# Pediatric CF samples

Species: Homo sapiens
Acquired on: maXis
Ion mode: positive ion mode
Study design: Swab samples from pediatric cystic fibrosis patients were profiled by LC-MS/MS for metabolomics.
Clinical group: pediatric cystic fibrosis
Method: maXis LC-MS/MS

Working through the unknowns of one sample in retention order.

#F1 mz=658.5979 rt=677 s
TALL (over 20%): [309.2770 [C20H37O2+], 310.2827]
MEDIUM (5 to 20%): [311.2913, 345.2369, 655.5144, 656.5178]
SHORT (up to 5%): [81.0694, 117.0888, 183.0996, 193.0558, 209.1242, 248.0591, 307.2639 [C20H35O2+], 312.2970, 346.2389, 403.2567, 599.4697, 655.4649]
What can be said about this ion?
Ion formula probably C39H80NO6+. (p = 0.59).
Possible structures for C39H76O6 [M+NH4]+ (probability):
- CCCCCCCCC=CCCCCCCCC(=O)OCCOCCOCCOCCOCCCCCCCCCCCCC (in silico): 0.15
- other: 0.85

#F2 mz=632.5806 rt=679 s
TALL (over 20%): [283.2624 [C18H35O2+], 284.2641]
MEDIUM (5 to 20%): [307.2617 [C20H35O2+], 629.0902, 629.4330, 629.7523]
SHORT (up to 5%): [269.2511, 285.2649, 308.2672, 309.2715, 345.2355, 630.4717]
What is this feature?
Ion C37H78NO6+, likely [M+NH4]+ of C37H74O6; structure open. Likely class: Fatty Acyls. (p = 0.77).
Possible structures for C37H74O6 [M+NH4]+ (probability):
- CCCCCCCCCCCCCCCC(=O)OCCOCCOCCOCCOCCCCCCCCCCCCC: 0.30
- CCCCCCCCCCCCCCCCCCCCCCCCCCCCC(=O)OCCOCCOCCOCCO (in silico): 0.07
- other: 0.63

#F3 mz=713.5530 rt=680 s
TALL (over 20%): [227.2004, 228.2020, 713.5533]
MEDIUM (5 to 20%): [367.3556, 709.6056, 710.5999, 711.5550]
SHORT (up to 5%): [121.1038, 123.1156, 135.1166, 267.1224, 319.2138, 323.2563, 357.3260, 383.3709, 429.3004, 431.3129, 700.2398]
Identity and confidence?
By mass alone: 135.1166 C10H15+, 123.1156 C9H15+.

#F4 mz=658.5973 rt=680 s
TALL (over 20%): [309.2779 [C20H37O2+]]
MEDIUM (5 to 20%): [310.2795, 311.2918, 345.2383]
SHORT (up to 5%): [261.1092, 264.2629, 312.2920, 319.1867, 345.1928, 655.4487, 655.5172, 656.5014, 656.5643]
Which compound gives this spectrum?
Ion formula probably C39H80NO6+. (p = 0.59).
Possible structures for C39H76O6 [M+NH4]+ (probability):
- CCCCCCCCC=CCCCCCCCC(=O)OCCOCCOCCOCCOCCCCCCCCCCCCC (in silico): 0.15
- other: 0.85

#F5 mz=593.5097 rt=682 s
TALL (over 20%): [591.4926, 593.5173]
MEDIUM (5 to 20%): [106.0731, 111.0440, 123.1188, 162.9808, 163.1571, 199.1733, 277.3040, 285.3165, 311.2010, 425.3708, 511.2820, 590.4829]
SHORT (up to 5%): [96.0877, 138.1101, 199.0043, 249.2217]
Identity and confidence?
By mass alone: 111.0440 C6H7O2+.

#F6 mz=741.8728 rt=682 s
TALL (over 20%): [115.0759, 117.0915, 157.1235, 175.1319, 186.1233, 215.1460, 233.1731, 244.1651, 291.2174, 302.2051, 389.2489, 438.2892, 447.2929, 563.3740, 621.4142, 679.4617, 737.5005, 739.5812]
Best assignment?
By mass alone: 117.0915 C6H13O2+, 115.0759 C6H11O2+.

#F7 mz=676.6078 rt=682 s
TALL (over 20%): [283.2624 [C18H35O2+], 337.1033, 365.1353]
MEDIUM (5 to 20%): [284.2669, 366.1407]
SHORT (up to 5%): [307.2579, 319.1865, 338.1144]
What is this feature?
[M+NH4]+ of C39H78O7; probably CCCCCCCCCCCCCCCC(=O)OCCOCCOCCOCCOCCOCCCCCCCCCCCCC or a near isomer. (p = 0.73).
Possible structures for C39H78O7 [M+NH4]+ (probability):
- CCCCCCCCCCCCCCCC(=O)OCCOCCOCCOCCOCCOCCCCCCCCCCCCC: 0.73
- other: 0.27

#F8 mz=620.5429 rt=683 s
TALL (over 20%): [227.1993 [C14H27O2+]]
MEDIUM (5 to 20%): [228.2061]
SHORT (up to 5%): [95.0891, 99.1173, 185.1276, 251.1813, 255.1588, 255.2304, 273.1824, 337.0988, 351.2254, 377.2260, 411.3539, 447.2935, 487.3082, 496.3334, 563.3700, 617.4728]
Best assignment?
[M+NH4]+ of C35H70O7; a weak lead is CCCCCCCCCCCCCOCCOCCOCCOCCOCCOC(=O)CCCCCCCCCCC or something close to it. (p = 0.53).
Possible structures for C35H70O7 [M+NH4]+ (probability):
- CCCCCCCCCCCCCOCCOCCOCCOCCOCCOC(=O)CCCCCCCCCCC: 0.53
- other: 0.47

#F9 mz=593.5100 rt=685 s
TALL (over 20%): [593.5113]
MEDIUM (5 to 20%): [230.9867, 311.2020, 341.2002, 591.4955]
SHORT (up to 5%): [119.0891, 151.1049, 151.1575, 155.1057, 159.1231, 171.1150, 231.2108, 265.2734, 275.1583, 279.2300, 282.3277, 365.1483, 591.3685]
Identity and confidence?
Ion formula probably C35H70NaO5+. Another ion of the same compound would help confirm this.

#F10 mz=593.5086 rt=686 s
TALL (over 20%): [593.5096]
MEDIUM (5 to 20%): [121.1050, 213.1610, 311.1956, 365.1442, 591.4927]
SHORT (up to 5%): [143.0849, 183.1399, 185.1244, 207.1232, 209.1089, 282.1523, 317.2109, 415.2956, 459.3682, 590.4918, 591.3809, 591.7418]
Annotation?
Ion formula probably C35H70NaO5+. Another ion of the same compound would help confirm this.

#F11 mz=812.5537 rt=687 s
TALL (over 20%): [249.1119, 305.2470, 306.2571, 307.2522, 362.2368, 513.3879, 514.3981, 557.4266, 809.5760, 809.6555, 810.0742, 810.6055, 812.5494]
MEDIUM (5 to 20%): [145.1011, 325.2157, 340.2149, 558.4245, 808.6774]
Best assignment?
By mass alone: 145.1011 C11H13+.

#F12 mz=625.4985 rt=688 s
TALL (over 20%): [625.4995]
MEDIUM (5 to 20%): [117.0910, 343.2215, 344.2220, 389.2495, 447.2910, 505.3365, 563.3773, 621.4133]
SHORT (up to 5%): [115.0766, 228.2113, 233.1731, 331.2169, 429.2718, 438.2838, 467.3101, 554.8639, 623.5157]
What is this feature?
Ion formula probably C35H70NaO7+. Another ion of the same compound would help confirm this.

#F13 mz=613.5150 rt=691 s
TALL (over 20%): [309.2774 [C20H37O2+], 613.5151 [C38H70NaO4+ (precursor)]]
MEDIUM (5 to 20%): [109.1037, 283.2595, 303.2281 [C18H32NaO2+], 311.2976, 329.2026, 333.2773 [C22H37O2+], 611.4690]
SHORT (up to 5%): [82.0738, 98.1022, 149.1335, 201.1648, 265.2544, 279.2269, 310.2849, 319.1896, 333.2055]
What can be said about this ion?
Ion C38H70NaO4+, likely [M+Na]+ of C38H70O4; structure open. (p = 0.90).
Possible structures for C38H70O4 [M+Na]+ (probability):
- Polyoxyethylene dioleate, CCCCCCCCC=CCCCCCCCC(=O)OCCOC(=O)CCCCCCCC=CCCCCCCCC: 0.47
- Coixenolide, CCCCCCC=CCCCCCCCCCC(=O)OC(C)C(C)OC(=O)CCCCCCCC=CCCCCCC: 0.15
- other: 0.38

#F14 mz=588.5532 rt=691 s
TALL (over 20%): [283.2617 [C18H35O2+]]
MEDIUM (5 to 20%): [97.1027, 284.2657, 303.1961, 309.2775 [C20H37O2+], 365.1339, 586.4492]
SHORT (up to 5%): [111.1190, 123.1164, 147.1173 [C11H15+], 159.1207, 163.1337, 191.0255, 245.2296, 247.2397, 307.2642, 352.0401, 543.7407]
Annotation?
Ion C35H74NO5+, likely [M+NH4]+ of C35H70O5; structure open. This scan alone may not settle the call. (p = 0.83).
Possible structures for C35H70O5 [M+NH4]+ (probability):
- 2-[2-(2-tridecoxyethoxy)ethoxy]ethyl hexadecanoate, CCCCCCCCCCCCCCCC(=O)OCCOCCOCCOCCCCCCCCCCCCC: 0.42
- other: 0.58

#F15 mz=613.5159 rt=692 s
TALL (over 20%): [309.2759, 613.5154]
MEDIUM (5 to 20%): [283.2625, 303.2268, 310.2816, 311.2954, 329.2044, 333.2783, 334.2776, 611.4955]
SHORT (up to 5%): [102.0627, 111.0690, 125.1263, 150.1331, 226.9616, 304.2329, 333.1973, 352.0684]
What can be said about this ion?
Ion formula probably C38H70NaO4+.
